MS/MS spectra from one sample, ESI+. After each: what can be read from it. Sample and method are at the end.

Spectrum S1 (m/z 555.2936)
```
401.289=47 = C22H41O6+
393.239=70 = C19H38O6P+
317.062=79 = C9H18O10P+
313.273=753 = C19H37O3+
239.237=143 = C16H31O+
155.010=999 = C3H8O5P+
123.117=44 = C9H15+
109.101=57 = C8H13+
109.029=50 = C6H5O2+
98.985=71 = H4O4P+
97.102=43 = C7H13+
95.086=86 = C7H11+
85.102=60 = C6H13+
83.086=43 = C6H11+
81.070=55 = C6H9+
71.086=60 = C5H11+
57.071=77 = C4H9+
```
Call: Likely the lipid LPI 16:0 (C25H49O12P, [M+H-H2O]+). Elutes at 5.8 min.

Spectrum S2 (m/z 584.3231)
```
584.321=999 = precursor
566.399=39
566.311=744 = C33H44NO7+ loss of H2O
548.301=271 = C33H42NO6+ loss of 2 H2O
528.557=25
432.276=113 = C25H38NO5+
414.264=280 = C25H36NO4+
396.253=175 = C25H34NO3+
292.227=46 = C18H30NO2+
276.231=85 = C18H30NO+
264.232=59 = C17H30NO+
246.222=52 = C17H28N+
203.070=27
179.070=24
```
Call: Ion formula probably C33H46NO8+. A better scan would help confirm this. Elutes at 5.8 min.

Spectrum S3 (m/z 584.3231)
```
584.322=999 = precursor
566.311=965 = C33H44NO7+ loss of H2O
548.300=356 = C33H42NO6+ loss of 2 H2O
522.823=30
432.273=176 = C25H38NO5+
414.264=327 = C25H36NO4+
396.254=170 = C25H34NO3+
356.113=37
294.242=53 = C18H32NO2+
276.232=104 = C18H30NO+
264.232=66 = C17H30NO+
246.221=64 = C17H28N+
```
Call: Ion formula probably C33H46NO8+. A better scan would help confirm this. Elutes at 5.8 min.

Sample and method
Organism or sample type: Neptunia lutea
Acquired on: Orbitrap Fusion
Study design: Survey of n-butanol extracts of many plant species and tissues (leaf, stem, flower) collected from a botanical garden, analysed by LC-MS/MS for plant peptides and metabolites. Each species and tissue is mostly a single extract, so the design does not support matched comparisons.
Setting: botanical garden, adult live plants
Dataset: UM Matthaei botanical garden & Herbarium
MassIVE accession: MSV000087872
